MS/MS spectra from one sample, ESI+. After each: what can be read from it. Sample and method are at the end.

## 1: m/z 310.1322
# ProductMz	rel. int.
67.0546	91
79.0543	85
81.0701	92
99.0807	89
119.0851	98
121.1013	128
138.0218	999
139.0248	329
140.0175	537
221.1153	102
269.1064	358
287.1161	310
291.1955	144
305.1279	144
Low-mass fragments fit 121.1013 C9H13+, 119.0851 C9H11+, 99.0807 C6H11O+, 81.0701 C6H9+, 79.0543 C6H7+, 67.0546 C5H7+. No confident formula. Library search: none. Retention time: 4.5 min.

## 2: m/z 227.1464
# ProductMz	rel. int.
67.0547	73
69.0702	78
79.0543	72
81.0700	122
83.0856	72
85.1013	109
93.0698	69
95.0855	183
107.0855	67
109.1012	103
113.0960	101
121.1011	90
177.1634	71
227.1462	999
Best ion formula, uncertain: C13H23OS+. Retention time: 4.6 min.
Peak formulas, by exact mass: m/z 67.0547 C5H7+; m/z 69.0702 C5H9+; m/z 79.0543 C6H7+; m/z 81.0700 C6H9+; m/z 83.0856 C6H11+; m/z 85.1013 C6H13+; m/z 93.0698 C7H9+; m/z 95.0855 C7H11+; m/z 107.0855 C8H11+; m/z 109.1012 C8H13+; m/z 113.0960 C7H13O+; m/z 121.1011 C9H13+; m/z 177.1634 C13H21+; m/z 227.1462 C13H23OS+ precursor

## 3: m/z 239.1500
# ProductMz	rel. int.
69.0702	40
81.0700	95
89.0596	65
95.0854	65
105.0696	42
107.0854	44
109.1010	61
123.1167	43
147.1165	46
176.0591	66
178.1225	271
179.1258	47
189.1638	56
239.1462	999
Low-mass fragments fit 147.1165 C11H15+, 123.1167 C9H15+, 109.1010 C8H13+, 107.0854 C8H11+, 105.0696 C8H9+, 95.0854 C7H11+, 89.0596 C4H9O2+, 81.0700 C6H9+. Tentative formulas, best first: C11H19N4O2+ 0.24. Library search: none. Retention time: 4.6 min.

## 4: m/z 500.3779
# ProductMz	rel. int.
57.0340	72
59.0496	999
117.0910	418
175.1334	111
Likely PPG (8), CC(O)COC(C)COC(C)COC(C)COC(C)COC(C)COC(C)COC(C)CO (C24H50O9, [M+NH4]+). Class: Organooxygen compounds. Retention time: 4.6 min.
Ranked candidates for C24H50O9 [M+NH4]+: PPG (8), CC(O)COC(C)COC(C)COC(C)COC(C)COC(C)COC(C)COC(C)CO: 72%; CC(O)COC(C)COC(C)COC(C)COCC(C)OCC(C)OCC(C)OCC(C)O: 6%; none of these: 22%
Peak formulas, by exact mass: m/z 57.0340 C3H5O+; m/z 59.0496 C3H7O+; m/z 117.0910 C6H13O2+; m/z 175.1334 C9H19O3+

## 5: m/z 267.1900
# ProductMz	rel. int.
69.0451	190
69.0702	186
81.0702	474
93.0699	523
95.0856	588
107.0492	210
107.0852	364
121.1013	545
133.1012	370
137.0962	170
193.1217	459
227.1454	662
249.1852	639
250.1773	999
Low-mass fragments fit 133.1012 C10H13+, 121.1013 C9H13+, 107.0852 C8H11+, 95.0856 C7H11+, 93.0699 C7H9+, 81.0702 C6H9+, 69.0702 C5H9+, 69.0451 C3H5N2+. No confident formula. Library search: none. Retention time: 4.6 min.

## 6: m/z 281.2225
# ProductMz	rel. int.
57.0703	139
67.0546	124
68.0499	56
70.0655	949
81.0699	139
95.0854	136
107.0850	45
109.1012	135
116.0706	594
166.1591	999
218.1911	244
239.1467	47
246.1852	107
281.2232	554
Best ion formula, uncertain: C16H29N2O2+. Class: Carboxylic acids and derivatives. Retention time: 4.6 min.
Peak formulas, by exact mass: m/z 57.0703 C4H9+; m/z 67.0546 C5H7+; m/z 68.0499 C4H6N+; m/z 70.0655 C4H8N+; m/z 81.0699 C6H9+; m/z 95.0854 C7H11+; m/z 107.0850 C8H11+; m/z 109.1012 C8H13+; m/z 116.0706 C5H10NO2+; m/z 166.1591 C11H20N+; m/z 218.1911 C15H24N+; m/z 246.1852 C16H24NO+; m/z 281.2232 C16H29N2O2+ precursor

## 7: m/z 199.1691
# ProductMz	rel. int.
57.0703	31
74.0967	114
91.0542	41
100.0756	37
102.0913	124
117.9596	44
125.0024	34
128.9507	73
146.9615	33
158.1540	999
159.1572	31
Likely formula C12H22O2 ([M+H]+, ion C12H23O2+). Some main peaks are unassigned, so the spectrum may be mixed. Retention time: 4.6 min.

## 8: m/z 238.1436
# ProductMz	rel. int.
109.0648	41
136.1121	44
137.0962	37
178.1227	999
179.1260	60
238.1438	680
Likely formula C13H19NO3 ([M+H]+, ion C13H20NO3+). Retention time: 4.6 min.
Peak formulas, by exact mass: m/z 109.0648 C7H9O+; m/z 136.1121 C9H14N+; m/z 178.1227 C11H16NO+; m/z 238.1438 C13H20NO3+ precursor

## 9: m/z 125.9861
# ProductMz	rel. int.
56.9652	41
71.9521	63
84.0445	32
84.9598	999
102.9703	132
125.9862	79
Probably not a sample metabolite as such: calcium adduct ion, CaC3H4NO2+. Retention time: 4.7 min.

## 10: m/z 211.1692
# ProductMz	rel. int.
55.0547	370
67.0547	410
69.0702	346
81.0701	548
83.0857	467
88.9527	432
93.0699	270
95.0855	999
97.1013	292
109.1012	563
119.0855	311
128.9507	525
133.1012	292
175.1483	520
Likely the lipid FA 13:1;O (C13H24O3, [M+H-H2O]+). Retention time: 4.7 min.
Peak formulas, by exact mass: m/z 55.0547 C4H7+; m/z 67.0547 C5H7+; m/z 69.0702 C5H9+; m/z 81.0701 C6H9+; m/z 83.0857 C6H11+; m/z 93.0699 C7H9+; m/z 95.0855 C7H11+; m/z 97.1013 C7H13+; m/z 109.1012 C8H13+; m/z 133.1012 C10H13+; m/z 175.1483 C13H19+

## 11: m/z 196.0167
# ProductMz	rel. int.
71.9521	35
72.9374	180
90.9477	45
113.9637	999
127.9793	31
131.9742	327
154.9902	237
Reads as inorganic or metal-containing ion. Retention time: 4.7 min.

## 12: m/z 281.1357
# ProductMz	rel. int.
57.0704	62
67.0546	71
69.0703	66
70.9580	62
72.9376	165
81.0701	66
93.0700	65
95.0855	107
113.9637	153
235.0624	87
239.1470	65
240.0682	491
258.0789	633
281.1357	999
Best ion formula, uncertain: C13H22NaO5+. Retention time: 4.7 min.

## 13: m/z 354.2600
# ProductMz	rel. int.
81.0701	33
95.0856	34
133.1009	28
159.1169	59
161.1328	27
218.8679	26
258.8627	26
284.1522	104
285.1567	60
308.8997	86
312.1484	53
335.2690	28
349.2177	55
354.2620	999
Low-mass fragments fit 133.1009 C10H13+, 95.0856 C7H11+, 81.0701 C6H9+. No confident formula. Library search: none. Retention time: 4.7 min.

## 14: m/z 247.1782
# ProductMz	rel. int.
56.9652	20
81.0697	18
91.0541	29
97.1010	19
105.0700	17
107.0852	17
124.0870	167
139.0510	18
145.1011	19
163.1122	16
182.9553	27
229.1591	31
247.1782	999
Best ion formula, uncertain: C13H24N2NaO+. Another ion of the same compound would help confirm this. Retention time: 4.7 min.

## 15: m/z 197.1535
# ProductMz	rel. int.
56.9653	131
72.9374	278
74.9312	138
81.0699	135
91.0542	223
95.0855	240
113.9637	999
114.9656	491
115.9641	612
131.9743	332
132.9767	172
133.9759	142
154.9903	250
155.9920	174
Best ion formula, uncertain: C12H21O2+. Some main peaks are unassigned, so the spectrum may be mixed. Retention time: 4.7 min.

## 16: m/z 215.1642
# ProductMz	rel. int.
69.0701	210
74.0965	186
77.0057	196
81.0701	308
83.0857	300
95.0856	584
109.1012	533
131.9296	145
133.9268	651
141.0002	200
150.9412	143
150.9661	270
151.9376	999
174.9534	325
Likely formula C12H22O3 ([M+H]+, ion C12H23O3+). Retention time: 4.7 min.

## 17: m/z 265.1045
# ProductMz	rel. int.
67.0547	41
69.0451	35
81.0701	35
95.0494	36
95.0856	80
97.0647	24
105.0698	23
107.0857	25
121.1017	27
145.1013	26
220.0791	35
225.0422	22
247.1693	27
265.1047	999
Best ion formula, uncertain: C12H18NaO5+. A better scan would help confirm this. Retention time: 4.7 min.
Peak formulas, by exact mass: m/z 67.0547 C5H7+; m/z 81.0701 C6H9+; m/z 95.0494 C6H7O+; m/z 95.0856 C7H11+; m/z 97.0647 C6H9O+; m/z 105.0698 C8H9+; m/z 107.0857 C8H11+; m/z 121.1017 C9H13+; m/z 145.1013 C11H13+; m/z 265.1047 C12H18NaO5+ precursor

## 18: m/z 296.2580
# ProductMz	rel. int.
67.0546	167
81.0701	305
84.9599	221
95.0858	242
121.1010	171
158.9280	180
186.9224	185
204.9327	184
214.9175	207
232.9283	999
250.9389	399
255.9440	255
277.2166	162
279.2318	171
Best ion formula, uncertain: C18H34NO2+. A better scan would help confirm this. Some main peaks are unassigned, so the spectrum may be mixed. Retention time: 4.7 min.

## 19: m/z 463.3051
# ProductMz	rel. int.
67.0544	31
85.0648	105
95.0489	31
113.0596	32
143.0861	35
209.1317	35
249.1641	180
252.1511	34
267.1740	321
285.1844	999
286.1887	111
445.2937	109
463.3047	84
Likely formula C27H42O6 ([M+H]+, ion C27H43O6+). Class: Steroids and steroid derivatives. Retention time: 4.7 min.
Peak formulas, by exact mass: m/z 85.0648 C5H9O+; m/z 249.1641 C19H21+; m/z 285.1844 C19H25O2+; m/z 445.2937 C27H41O5+; m/z 463.3047 C27H43O6+ precursor

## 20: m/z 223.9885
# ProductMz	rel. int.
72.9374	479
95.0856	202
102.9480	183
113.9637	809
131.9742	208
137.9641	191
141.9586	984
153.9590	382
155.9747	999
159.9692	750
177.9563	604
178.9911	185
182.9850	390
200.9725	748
Reads as inorganic or metal-containing ion. Retention time: 4.7 min.

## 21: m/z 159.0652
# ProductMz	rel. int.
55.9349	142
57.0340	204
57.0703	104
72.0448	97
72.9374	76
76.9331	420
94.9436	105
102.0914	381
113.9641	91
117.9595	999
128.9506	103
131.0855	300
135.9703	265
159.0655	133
Reads as inorganic or metal-containing ion. A better scan would help confirm this. Retention time: 4.8 min.

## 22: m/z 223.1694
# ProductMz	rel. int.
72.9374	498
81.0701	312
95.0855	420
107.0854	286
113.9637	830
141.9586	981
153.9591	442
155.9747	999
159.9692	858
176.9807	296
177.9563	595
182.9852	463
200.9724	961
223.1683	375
Best ion formula, uncertain: C14H23O2+. Some main peaks are unassigned, so the spectrum may be mixed. Retention time: 4.8 min.

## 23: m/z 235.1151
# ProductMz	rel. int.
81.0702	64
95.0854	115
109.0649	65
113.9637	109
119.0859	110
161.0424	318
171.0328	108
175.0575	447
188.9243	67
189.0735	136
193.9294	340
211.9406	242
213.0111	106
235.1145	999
Best ion formula, uncertain: C14H19OS+. This spectrum alone may not be enough to confirm it. Retention time: 4.8 min.
Peak formulas, by exact mass: m/z 81.0702 C6H9+; m/z 95.0854 C7H11+; m/z 109.0649 C7H9O+; m/z 119.0859 C9H11+; m/z 161.0424 C10H9S+; m/z 175.0575 C11H11S+; m/z 189.0735 C12H13S+; m/z 235.1145 C14H19OS+ precursor

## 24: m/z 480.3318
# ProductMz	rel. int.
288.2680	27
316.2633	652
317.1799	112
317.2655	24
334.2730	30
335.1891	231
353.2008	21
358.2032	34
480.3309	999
Best ion formula, uncertain: C27H46NO6+. A better scan would help confirm this. Retention time: 4.8 min.
Peak formulas, by exact mass: m/z 288.2680 C20H34N+; m/z 316.2633 C21H34NO+; m/z 334.2730 C21H36NO2+; m/z 480.3309 C27H46NO6+ precursor

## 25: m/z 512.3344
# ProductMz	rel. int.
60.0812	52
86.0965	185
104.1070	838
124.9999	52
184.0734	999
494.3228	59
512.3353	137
A weak lead: LPC 16:0;O, C24H50NO8P, [M+H]+. Retention time: 4.8 min.
Peak formulas, by exact mass: m/z 60.0812 C3H10N+; m/z 86.0965 C5H12N+; m/z 104.1070 C5H14NO+; m/z 124.9999 C2H6O4P+; m/z 184.0734 C5H15NO4P+; m/z 494.3228 C24H49NO7P+; m/z 512.3353 C24H51NO8P+ precursor

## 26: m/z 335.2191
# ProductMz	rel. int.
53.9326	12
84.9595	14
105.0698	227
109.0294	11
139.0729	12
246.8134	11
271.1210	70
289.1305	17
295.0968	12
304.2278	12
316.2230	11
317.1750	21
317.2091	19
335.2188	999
Likely formula C18H32O4 ([M+Na]+, ion C18H32NaO4+). Retention time: 4.8 min.
Peak formulas, by exact mass: m/z 105.0698 C8H9+; m/z 109.0294 C6H5O2+; m/z 139.0729 C6H12NaO2+; m/z 317.2091 C18H30NaO3+; m/z 335.2188 C18H32NaO4+ precursor

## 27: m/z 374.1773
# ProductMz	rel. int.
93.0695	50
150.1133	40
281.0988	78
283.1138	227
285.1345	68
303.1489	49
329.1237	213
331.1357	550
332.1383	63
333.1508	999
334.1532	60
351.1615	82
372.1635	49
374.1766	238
Reads as metal adduct ion. Retention time: 4.8 min.

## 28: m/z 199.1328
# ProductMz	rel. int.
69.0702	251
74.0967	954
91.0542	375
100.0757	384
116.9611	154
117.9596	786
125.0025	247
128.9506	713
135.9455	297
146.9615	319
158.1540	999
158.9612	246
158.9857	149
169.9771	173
Best ion formula, uncertain: C11H19O3+. This spectrum alone may not be enough to confirm it. Some main peaks are unassigned, so the spectrum may be mixed. Retention time: 4.8 min.

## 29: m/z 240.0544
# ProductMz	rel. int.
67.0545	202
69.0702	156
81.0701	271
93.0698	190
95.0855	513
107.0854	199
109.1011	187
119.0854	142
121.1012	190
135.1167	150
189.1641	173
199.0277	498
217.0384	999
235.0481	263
Low-mass fragments fit 107.0854 C8H11+, 95.0855 C7H11+, 93.0698 C7H9+, 81.0701 C6H9+, 69.0702 C5H9+, 67.0545 C5H7+. No confident formula. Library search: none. Retention time: 4.8 min.

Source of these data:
Organism or sample type: Mus musculus
Mass spectrometer: Q Exactive
Study design: Mouse serum metabolomics comparing sleep-deprived mice with controls. Serum was collected at necropsy and analysed by untargeted LC-MS/MS in positive mode.
Preparation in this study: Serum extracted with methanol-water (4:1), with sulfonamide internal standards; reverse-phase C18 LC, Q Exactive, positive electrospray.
Extract: methanol-water (4:1)
Health: healthy
Method: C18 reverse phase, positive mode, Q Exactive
Material: serum
Treatment: control (no sleep deprivation)
Strain: C57BL/6N
Study: ONR Primary - plasma
Keywords: sleep, GNPS, plasma, metabolomics
